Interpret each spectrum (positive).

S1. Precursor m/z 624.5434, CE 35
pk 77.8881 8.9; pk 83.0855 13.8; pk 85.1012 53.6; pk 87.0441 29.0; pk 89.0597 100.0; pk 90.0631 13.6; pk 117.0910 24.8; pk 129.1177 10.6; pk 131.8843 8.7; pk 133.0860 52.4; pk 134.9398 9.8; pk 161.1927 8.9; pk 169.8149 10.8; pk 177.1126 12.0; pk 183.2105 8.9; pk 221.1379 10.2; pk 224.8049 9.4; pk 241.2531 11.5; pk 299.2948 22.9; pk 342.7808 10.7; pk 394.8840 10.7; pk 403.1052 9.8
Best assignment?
Likely formula C34H70O8 ([M+NH4]+, ion C34H74NO8+). Class: Organooxygen compounds. The spectrum may be mixed. RT 4.3 min.

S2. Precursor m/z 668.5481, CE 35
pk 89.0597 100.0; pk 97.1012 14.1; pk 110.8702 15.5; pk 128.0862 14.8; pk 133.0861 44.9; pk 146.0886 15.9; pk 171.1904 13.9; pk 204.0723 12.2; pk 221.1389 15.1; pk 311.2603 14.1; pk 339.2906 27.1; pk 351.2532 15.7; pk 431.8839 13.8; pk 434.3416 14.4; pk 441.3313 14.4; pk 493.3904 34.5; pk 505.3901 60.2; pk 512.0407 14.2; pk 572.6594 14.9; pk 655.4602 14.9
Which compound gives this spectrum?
Ion formula probably C39H74NO7+. The spectrum may be mixed. RT 4.3 min.

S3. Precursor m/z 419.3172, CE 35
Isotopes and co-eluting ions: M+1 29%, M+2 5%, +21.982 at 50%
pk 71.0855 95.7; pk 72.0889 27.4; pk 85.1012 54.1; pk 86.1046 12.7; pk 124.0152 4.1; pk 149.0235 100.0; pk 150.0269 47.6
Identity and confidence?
Likely formula C26H42O4 ([M+H]+, ion C26H43O4+). Class: Benzene and substituted derivatives. RT 4.4 min.
Ranked candidates for C26H42O4 [M+H]+: Diisononyl phthalate, CC(C)CCCCCCOC(=O)c1ccccc1C(=O)OCCCCCCC(C)C (0.30); Bis(3,5,5-trimethylhexyl) phthalate, CC(CCOC(=O)c1ccccc1C(=O)OCCC(C)CC(C)(C)C)CC(C)(C)C (0.05); bis(2,4-dimethylheptyl) benzene-1,2-dicarboxylate, CCCC(C)CC(C)COC(=O)c1ccccc1C(=O)OCC(C)CC(C)CCC (0.03); none of these (0.62)

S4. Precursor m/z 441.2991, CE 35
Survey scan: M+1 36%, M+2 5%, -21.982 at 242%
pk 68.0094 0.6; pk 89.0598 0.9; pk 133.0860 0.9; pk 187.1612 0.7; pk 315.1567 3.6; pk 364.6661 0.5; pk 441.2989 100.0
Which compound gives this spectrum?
Ion formula probably C26H42NaO4+. RT 4.4 min.
Ranked candidates for C26H42O4 [M+Na]+: Diisononyl phthalate, CC(C)CCCCCCOC(=O)c1ccccc1C(=O)OCCCCCCC(C)C (0.30); none of these (0.70)

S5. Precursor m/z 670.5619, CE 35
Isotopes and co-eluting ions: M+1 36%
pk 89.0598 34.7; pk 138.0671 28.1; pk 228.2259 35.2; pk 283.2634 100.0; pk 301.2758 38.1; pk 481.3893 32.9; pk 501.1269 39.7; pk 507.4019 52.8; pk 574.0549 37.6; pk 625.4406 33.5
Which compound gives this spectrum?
Ion formula probably C39H76NO7+. A better scan would help confirm this. RT 4.4 min.

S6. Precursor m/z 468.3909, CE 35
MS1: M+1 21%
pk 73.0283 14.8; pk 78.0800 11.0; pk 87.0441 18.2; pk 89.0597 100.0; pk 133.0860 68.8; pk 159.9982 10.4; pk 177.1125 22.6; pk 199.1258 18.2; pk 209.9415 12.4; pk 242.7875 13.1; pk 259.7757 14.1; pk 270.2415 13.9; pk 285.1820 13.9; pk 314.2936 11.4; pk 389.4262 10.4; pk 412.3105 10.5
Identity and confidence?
Ion formula probably C24H54NO7+. A better scan would help confirm this. RT 4.4 min.
Ranked candidates for C24H50O7 [M+NH4]+: Hexaethylene glycol monododecyl ether, CCCCCCCCCCCCOCCOCCOCCOCCOCCOCCO (0.16); none of these (0.84)

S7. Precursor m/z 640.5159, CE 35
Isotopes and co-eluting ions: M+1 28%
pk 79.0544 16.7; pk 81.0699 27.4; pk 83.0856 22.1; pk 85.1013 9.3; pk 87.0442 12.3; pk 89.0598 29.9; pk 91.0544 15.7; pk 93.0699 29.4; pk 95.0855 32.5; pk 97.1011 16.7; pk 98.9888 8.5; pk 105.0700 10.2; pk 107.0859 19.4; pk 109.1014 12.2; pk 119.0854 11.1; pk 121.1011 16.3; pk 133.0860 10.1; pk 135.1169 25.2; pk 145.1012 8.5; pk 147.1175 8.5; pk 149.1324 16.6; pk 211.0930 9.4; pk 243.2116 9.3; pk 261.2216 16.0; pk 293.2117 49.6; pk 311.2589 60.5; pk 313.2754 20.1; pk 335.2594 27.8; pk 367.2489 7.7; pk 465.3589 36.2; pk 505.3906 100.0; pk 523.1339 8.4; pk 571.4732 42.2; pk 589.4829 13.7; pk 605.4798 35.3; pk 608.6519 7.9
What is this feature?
Ion formula probably C37H70NO7+. RT 4.4 min.

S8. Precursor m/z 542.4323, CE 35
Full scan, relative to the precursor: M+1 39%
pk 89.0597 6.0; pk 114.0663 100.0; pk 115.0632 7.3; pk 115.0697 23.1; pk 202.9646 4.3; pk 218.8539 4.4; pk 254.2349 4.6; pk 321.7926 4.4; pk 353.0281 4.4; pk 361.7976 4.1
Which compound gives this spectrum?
Fragments with one fitting formula: 114.0663 C4H8N3O+, 89.0597 C4H9O2+. Formula: undetermined. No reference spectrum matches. RT 4.4 min.

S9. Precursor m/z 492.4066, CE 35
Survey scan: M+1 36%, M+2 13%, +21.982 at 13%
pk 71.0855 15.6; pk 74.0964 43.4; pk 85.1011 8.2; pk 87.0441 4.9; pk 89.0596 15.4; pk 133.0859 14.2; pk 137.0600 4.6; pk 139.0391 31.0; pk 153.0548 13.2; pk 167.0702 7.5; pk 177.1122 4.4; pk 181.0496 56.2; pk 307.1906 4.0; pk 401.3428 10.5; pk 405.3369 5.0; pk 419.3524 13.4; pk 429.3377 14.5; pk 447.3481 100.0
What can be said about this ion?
Precursor loses C2H7N to 447.3481, C3H9NO2 to 401.3428. Ion formula probably C30H54NO4+. This spectrum alone may not be enough to confirm it. RT 4.4 min.

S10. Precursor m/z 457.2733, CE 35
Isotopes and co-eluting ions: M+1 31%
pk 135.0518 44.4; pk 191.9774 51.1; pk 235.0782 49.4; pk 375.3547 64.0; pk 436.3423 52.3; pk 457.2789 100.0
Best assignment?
Ion formula probably C26H42KO4+. Another ion of the same compound would help confirm this. RT 4.4 min.

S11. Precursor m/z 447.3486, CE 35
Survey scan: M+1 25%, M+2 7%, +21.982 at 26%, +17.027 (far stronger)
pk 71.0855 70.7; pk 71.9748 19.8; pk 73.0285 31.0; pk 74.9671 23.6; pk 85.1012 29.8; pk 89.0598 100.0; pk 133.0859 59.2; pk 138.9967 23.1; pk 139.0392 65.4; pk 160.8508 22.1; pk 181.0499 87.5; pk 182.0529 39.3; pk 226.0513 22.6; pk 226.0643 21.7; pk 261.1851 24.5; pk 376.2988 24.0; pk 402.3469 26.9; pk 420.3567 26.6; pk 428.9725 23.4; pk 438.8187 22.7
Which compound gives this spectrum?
Ion formula probably C28H47O4+. RT 4.4 min.

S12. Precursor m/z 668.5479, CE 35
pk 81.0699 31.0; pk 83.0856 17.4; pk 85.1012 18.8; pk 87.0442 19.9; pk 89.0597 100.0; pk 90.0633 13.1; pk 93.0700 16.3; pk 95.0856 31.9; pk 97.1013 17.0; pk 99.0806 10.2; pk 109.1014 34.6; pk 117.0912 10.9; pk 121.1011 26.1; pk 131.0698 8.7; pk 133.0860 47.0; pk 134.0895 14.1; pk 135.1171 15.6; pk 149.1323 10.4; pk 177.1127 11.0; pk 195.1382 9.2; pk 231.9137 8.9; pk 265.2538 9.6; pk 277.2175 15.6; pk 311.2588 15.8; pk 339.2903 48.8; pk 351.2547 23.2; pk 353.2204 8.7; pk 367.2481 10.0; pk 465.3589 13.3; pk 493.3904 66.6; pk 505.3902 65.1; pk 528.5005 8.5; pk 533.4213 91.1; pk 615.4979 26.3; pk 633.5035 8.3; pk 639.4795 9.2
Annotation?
Ion formula probably C39H74NO7+. The spectrum may be mixed. RT 4.4 min.

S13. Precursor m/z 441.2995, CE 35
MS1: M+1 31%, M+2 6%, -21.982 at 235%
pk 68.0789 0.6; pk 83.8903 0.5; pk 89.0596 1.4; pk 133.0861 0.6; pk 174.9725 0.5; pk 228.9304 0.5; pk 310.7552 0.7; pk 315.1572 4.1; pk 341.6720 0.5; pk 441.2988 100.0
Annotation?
The ion is C26H42NaO4+. Class: Benzene and substituted derivatives. A better scan would help confirm this. RT 4.4 min.
Ranked candidates for C26H42O4 [M+Na]+: Diisononyl phthalate, CC(C)CCCCCCOC(=O)c1ccccc1C(=O)OCCCCCCC(C)C (0.26); Bis(3,5,5-trimethylhexyl) phthalate, CC(CCOC(=O)c1ccccc1C(=O)OCCC(C)CC(C)(C)C)CC(C)(C)C (0.07); CCC(C)CCCCCOC(=O)c1ccccc1C(=O)OCC(C)CCC(C)CC (0.03); bis(2-methyloctyl) benzene-1,2-dicarboxylate, CCCCCCC(C)COC(=O)c1ccccc1C(=O)OCC(C)CCCCCC (0.03); none of these (0.61)

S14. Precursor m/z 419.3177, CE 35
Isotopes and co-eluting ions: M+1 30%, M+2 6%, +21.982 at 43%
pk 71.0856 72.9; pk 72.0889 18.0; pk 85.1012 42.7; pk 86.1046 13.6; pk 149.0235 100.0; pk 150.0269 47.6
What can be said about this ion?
Likely formula C26H42O4 ([M+H]+, ion C26H43O4+). Class: Benzene and substituted derivatives. RT 4.4 min.
Ranked candidates for C26H42O4 [M+H]+: Diisononyl phthalate, CC(C)CCCCCCOC(=O)c1ccccc1C(=O)OCCCCCCC(C)C (0.30); Bis(3,5,5-trimethylhexyl) phthalate, CC(CCOC(=O)c1ccccc1C(=O)OCCC(C)CC(C)(C)C)CC(C)(C)C (0.05); bis(2,4-dimethylheptyl) benzene-1,2-dicarboxylate, CCCC(C)CC(C)COC(=O)c1ccccc1C(=O)OCC(C)CC(C)CCC (0.03); none of these (0.62)

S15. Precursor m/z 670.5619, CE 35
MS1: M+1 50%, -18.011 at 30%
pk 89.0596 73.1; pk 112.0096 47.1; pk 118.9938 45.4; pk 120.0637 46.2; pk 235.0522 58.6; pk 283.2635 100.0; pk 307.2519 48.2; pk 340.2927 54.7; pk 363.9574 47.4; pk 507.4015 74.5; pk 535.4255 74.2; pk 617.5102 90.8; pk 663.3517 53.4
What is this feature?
Ion formula probably C39H76NO7+. A better scan would help confirm this. RT 4.4 min.

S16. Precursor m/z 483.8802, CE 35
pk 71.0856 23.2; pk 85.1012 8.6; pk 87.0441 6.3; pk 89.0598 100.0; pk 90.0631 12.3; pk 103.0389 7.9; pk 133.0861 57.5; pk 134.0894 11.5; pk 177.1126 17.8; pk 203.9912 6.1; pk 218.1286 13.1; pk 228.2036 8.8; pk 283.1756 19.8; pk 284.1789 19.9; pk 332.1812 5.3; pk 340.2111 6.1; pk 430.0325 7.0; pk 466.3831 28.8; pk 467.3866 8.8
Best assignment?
Fragments with one fitting formula: 103.0389 C4H7O3+, 89.0598 C4H9O2+, 87.0441 C4H7O2+, 85.1012 C6H13+, 71.0856 C5H11+. Possible markers: 89.0598 (polyethylene glycol unit). Formula: undetermined. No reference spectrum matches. The spectrum may be mixed. RT 4.4 min.

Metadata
Source: Homo sapiens
Mass spectrometer: Obitrap ID-X Tribrid
Method: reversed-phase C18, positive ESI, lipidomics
Material: tibial bone
Time: 2-10 days (fresh, pre-placement)
Decomposition stage: Fresh
Clinical group: deceased body donor
Data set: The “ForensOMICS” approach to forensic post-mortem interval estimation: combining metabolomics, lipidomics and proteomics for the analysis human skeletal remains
